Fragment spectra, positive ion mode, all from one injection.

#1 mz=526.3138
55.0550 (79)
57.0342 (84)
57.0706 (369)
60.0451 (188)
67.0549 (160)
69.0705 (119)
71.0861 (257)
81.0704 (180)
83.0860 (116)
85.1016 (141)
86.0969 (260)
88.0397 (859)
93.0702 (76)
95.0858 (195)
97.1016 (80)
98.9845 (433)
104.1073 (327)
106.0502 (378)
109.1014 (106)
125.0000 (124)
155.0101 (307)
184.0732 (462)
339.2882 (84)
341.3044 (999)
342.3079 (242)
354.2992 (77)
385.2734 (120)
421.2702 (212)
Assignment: Tentatively the lipid LPS 18:0 (C24H48NO9P, [M+H]+). Eluted at 346 s.
Assigned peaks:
  55.0550 C4H7+
  57.0342 C3H5O+
  57.0706 C4H9+
  60.0451 C2H6NO+
  67.0549 C5H7+
  69.0705 C5H9+
  71.0861 C5H11+
  81.0704 C6H9+
  83.0860 C6H11+
  85.1016 C6H13+
  86.0969 C5H12N+
  88.0397 C3H6NO2+
  93.0702 C7H9+
  95.0858 C7H11+
  97.1016 C7H13+
  98.9845 H4O4P+
  104.1073 C5H14NO+
  106.0502 C3H8NO3+
  109.1014 C8H13+
  125.0000 C2H6O4P+
  155.0101 C3H8O5P+
  184.0732 C5H15NO4P+
  341.3044 C21H41O3+ (C3H8NO6P lost)
  385.2734 C18H42O6P+ (C6H7NO3 lost)

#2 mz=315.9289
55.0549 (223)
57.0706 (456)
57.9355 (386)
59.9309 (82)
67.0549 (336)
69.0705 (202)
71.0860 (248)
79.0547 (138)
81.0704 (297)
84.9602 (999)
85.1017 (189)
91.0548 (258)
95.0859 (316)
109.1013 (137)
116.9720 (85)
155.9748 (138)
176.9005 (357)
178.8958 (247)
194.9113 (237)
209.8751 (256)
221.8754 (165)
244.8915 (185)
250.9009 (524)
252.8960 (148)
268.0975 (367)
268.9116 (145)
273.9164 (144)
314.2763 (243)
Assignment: Reads as inorganic or metal-containing ion. Eluted at 347 s.

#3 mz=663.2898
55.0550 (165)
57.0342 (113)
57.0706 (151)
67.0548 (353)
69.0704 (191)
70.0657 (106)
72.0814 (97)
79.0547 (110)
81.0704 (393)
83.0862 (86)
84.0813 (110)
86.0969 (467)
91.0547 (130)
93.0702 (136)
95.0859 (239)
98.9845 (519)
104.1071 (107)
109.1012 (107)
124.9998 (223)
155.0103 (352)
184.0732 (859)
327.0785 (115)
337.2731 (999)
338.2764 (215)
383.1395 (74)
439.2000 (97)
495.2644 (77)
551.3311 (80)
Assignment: By mass alone: 109.1012 C8H13+, 104.1071 C5H14NO+, 95.0859 C7H11+, 93.0702 C7H9+, 91.0547 C7H7+, 86.0969 C5H12N+, 84.0813 C5H10N+, 83.0862 C6H11+, 81.0704 C6H9+, 79.0547 C6H7+, 72.0814 C4H10N+, 70.0657 C4H8N+, 69.0704 C5H9+, 67.0548 C5H7+, 57.0706 C4H9+, 57.0342 C3H5O+, 55.0550 C4H7+. Eluted at 346 s.

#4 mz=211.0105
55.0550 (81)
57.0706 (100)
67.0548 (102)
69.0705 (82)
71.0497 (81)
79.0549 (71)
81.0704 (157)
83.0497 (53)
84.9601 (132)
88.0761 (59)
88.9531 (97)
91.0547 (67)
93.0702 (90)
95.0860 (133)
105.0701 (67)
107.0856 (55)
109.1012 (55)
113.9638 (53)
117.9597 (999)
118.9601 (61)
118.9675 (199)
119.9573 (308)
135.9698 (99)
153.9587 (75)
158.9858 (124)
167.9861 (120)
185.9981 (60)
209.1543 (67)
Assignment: Reads as inorganic or metal-containing ion. Eluted at 348 s.

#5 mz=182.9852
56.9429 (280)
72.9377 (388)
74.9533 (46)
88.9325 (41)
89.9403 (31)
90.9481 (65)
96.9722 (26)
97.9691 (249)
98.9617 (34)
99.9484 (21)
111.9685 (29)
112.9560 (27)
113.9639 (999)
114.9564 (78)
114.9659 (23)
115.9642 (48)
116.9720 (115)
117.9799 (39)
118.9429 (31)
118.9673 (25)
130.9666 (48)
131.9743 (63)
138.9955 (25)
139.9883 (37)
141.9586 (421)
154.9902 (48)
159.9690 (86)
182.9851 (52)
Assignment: Reads as inorganic or metal-containing ion. Eluted at 353 s.

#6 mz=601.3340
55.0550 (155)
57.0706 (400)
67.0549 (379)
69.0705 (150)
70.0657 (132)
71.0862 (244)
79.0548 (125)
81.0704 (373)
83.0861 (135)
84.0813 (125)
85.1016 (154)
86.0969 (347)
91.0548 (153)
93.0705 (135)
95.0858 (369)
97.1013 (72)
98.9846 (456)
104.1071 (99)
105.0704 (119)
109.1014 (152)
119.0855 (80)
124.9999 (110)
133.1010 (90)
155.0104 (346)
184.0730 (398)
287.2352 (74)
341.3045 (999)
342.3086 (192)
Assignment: By mass alone: 133.1010 C10H13+, 119.0855 C9H11+, 109.1014 C8H13+, 105.0704 C8H9+, 104.1071 C5H14NO+, 97.1013 C7H13+, 95.0858 C7H11+, 93.0705 C7H9+, 91.0548 C7H7+, 86.0969 C5H12N+, 85.1016 C6H13+, 84.0813 C5H10N+, 83.0861 C6H11+, 81.0704 C6H9+, 79.0548 C6H7+, 71.0862 C5H11+, 70.0657 C4H8N+, 69.0705 C5H9+, 67.0549 C5H7+, 57.0706 C4H9+, 55.0550 C4H7+. Commonly read as 91.0548 (benzyl or tropylium), though other structures fit. Eluted at 347 s.

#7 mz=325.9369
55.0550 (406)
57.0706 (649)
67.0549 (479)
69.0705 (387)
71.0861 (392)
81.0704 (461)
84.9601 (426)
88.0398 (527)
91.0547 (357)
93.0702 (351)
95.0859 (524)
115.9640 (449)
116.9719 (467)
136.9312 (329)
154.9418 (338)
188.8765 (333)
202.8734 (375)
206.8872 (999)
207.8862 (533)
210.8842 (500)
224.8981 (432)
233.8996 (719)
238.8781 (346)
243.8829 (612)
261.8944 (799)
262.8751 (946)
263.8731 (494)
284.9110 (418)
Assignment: Reads as inorganic or metal-containing ion. Eluted at 351 s.

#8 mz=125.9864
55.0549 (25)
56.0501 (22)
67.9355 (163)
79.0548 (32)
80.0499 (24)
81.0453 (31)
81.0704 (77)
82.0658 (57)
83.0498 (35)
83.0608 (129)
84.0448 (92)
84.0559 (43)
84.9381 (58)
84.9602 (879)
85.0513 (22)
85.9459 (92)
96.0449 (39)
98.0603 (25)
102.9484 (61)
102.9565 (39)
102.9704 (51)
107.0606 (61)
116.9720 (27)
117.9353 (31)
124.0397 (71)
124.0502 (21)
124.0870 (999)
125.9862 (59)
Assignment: Unassigned. Eluted at 348 s.

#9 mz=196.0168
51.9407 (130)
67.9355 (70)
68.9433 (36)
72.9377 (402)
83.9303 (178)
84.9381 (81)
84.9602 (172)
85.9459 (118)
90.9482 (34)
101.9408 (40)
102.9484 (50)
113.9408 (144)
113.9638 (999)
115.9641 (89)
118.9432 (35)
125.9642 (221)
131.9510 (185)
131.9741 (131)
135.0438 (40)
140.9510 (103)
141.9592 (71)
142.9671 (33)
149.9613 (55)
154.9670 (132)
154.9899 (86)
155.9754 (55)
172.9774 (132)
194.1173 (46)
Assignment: Reads as inorganic or metal-containing ion. Eluted at 352 s.

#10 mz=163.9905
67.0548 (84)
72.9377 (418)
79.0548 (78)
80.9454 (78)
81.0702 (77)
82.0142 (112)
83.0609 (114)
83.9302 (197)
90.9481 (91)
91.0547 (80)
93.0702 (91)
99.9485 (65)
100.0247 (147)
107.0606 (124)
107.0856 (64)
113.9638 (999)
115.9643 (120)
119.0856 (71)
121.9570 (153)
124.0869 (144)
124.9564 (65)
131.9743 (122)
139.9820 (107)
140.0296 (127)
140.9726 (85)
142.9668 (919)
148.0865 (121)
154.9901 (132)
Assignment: Likely iron adduct ion: FeC5H6N3+. Eluted at 352 s.

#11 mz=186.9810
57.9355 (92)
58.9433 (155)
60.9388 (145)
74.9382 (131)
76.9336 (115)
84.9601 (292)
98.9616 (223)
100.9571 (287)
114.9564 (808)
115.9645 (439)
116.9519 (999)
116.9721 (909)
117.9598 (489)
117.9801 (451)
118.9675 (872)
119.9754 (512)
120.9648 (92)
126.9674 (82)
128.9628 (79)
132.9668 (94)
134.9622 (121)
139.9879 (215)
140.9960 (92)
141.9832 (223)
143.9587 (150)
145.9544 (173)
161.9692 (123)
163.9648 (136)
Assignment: Reads as inorganic or metal-containing ion. Eluted at 352 s.

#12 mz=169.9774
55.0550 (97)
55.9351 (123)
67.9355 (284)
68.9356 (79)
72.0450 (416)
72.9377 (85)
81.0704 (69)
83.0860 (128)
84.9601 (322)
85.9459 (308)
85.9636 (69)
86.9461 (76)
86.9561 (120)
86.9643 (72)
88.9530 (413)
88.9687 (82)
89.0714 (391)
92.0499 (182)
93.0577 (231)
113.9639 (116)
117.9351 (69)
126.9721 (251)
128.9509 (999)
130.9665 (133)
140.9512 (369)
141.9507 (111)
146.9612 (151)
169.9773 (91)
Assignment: Reads as inorganic or metal-containing ion. Eluted at 349 s.

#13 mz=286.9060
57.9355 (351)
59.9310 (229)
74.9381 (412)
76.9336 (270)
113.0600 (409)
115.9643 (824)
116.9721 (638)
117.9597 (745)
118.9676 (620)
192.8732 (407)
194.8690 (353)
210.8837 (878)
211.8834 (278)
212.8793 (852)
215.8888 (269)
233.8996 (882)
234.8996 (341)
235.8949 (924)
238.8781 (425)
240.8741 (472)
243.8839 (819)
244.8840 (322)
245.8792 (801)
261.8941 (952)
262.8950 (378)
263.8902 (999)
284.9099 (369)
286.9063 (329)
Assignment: Reads as inorganic or metal-containing ion. Eluted at 346 s.

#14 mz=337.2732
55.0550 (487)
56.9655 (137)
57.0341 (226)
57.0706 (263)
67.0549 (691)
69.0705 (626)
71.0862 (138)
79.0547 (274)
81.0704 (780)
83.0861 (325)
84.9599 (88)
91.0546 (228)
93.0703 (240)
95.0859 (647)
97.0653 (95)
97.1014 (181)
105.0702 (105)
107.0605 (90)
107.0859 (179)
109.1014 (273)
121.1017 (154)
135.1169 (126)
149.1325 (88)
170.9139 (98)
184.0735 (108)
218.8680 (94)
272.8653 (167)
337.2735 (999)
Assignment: Tentatively the lipid MG 18:2 (C21H38O4, [M+H-H2O]+). Eluted at 349 s.
Assigned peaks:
  55.0550 C4H7+
  57.0341 C3H5O+
  57.0706 C4H9+
  67.0549 C5H7+
  69.0705 C5H9+
  71.0862 C5H11+
  79.0547 C6H7+
  81.0704 C6H9+
  83.0861 C6H11+
  91.0546 C7H7+
  93.0703 C7H9+
  95.0859 C7H11+
  97.0653 C6H9O+
  97.1014 C7H13+
  105.0702 C8H9+
  107.0859 C8H11+
  109.1014 C8H13+
  121.1017 C9H13+
  135.1169 C10H15+
  149.1325 C11H17+ (C10H20O3 lost)
  337.2735 precursor

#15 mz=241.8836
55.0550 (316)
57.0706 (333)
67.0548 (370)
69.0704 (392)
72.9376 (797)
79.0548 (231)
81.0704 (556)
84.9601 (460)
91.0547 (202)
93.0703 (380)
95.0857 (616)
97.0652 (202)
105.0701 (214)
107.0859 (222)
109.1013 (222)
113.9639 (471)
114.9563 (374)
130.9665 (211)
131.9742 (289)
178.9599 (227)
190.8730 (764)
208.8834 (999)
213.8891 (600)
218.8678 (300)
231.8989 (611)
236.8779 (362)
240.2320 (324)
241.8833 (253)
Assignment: Mass differences fit CO to 213.8891. Eluted at 351 s.

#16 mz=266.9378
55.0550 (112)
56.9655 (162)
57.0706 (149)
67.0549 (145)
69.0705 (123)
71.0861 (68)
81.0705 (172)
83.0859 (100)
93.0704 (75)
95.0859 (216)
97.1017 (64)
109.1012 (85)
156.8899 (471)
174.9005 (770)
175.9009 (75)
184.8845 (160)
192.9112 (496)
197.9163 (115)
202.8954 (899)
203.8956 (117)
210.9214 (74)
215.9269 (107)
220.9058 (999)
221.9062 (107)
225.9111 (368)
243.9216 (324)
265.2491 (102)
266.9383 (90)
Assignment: Reads as inorganic or metal-containing ion. Eluted at 348 s.

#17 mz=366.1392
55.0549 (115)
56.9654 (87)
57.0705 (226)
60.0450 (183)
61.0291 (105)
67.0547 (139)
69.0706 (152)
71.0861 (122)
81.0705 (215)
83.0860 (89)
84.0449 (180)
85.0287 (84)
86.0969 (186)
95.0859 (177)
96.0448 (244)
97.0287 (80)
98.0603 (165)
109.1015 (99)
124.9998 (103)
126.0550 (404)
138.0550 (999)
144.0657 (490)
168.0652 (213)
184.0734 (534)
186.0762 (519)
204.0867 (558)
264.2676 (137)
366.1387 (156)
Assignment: Mass differences fit C6H10O5 to 204.0867, C6H12O6 to 186.0762. By mass alone: 144.0657 C6H10NO3+, 109.1015 C8H13+, 98.0603 C5H8NO+, 97.0287 C5H5O2+, 96.0448 C5H6NO+, 95.0859 C7H11+, 86.0969 C5H12N+, 85.0287 C4H5O2+, 84.0449 C4H6NO+, 83.0860 C6H11+, 81.0705 C6H9+, 71.0861 C5H11+, 69.0706 C5H9+, 67.0547 C5H7+, 61.0291 C2H5O2+, 60.0450 C2H6NO+, 57.0705 C4H9+, 55.0549 C4H7+. Commonly read as 84.0449 (glutamate or glutamine fragment), though other structures fit. Eluted at 347 s.

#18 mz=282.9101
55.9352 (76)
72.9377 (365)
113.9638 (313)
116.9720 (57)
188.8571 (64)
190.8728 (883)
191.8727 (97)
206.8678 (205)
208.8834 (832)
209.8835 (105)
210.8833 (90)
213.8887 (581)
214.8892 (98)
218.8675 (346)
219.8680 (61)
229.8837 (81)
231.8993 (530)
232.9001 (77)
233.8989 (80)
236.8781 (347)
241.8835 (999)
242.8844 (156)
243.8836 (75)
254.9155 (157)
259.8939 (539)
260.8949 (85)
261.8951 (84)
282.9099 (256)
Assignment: Reads as inorganic or metal-containing ion. Eluted at 350 s.

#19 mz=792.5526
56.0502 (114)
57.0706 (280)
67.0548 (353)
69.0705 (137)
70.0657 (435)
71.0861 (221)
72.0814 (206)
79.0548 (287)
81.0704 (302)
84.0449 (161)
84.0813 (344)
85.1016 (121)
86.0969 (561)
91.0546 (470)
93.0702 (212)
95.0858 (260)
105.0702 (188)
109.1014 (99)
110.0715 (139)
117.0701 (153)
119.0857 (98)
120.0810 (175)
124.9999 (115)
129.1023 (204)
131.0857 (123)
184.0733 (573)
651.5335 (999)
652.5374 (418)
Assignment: Tentative composition C45H79NO8P+. Likely class: Glycerophospholipids. Eluted at 353 s.
Assigned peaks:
  56.0502 C3H6N+
  57.0706 C4H9+
  67.0548 C5H7+
  69.0705 C5H9+
  70.0657 C4H8N+
  71.0861 C5H11+
  72.0814 C4H10N+
  79.0548 C6H7+
  81.0704 C6H9+
  84.0449 C4H6NO+
  84.0813 C5H10N+
  85.1016 C6H13+
  86.0969 C5H12N+
  91.0546 C7H7+
  93.0702 C7H9+
  95.0858 C7H11+
  105.0702 C8H9+
  109.1014 C8H13+
  117.0701 C9H9+
  119.0857 C9H11+
  120.0810 C8H10N+
  124.9999 C2H6O4P+
  131.0857 C10H11+
  184.0733 C5H15NO4P+

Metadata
Source: Mus musculus
Acquired on: Q Exactive
Preparation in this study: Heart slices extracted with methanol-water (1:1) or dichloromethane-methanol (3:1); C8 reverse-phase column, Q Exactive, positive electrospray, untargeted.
Latitude and longitude as deposited: 35.19 N, 97.44 W
Extract: methanol-water (1:1)
Material: heart slices
Method: C8 column, positive mode, Q Exactive
Title: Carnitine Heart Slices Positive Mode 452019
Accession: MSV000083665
